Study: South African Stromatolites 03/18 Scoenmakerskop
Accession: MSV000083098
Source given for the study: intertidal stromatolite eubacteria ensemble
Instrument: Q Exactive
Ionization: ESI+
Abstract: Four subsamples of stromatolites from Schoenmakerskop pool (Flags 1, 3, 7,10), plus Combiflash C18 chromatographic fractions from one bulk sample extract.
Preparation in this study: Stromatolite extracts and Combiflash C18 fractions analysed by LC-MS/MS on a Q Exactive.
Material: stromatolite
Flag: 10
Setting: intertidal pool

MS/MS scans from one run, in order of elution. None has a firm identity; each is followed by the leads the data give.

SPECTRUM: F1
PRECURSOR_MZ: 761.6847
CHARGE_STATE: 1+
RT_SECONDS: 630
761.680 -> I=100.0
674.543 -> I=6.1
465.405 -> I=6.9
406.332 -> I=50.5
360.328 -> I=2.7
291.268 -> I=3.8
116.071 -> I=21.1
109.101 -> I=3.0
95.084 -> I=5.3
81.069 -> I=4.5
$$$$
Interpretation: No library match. Formula: undetermined. By mass alone: 116.071 C5H10NO2+, 109.101 C8H13+.

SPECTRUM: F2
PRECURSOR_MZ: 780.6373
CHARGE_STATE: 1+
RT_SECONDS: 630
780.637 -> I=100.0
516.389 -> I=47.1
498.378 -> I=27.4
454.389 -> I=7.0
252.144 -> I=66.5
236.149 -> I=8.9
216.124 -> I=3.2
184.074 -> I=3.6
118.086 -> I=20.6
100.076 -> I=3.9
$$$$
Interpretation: Tentative composition C46H86NO8+. Confidence 0.62.

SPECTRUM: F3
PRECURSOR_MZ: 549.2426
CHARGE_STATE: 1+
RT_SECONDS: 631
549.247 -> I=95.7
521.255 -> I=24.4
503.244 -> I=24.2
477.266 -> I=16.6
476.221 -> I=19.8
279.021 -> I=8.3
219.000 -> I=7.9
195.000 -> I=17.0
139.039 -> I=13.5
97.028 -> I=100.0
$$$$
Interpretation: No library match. Formula: undetermined. By mass alone: 139.039 C7H7O3+, 97.028 C5H5O2+.
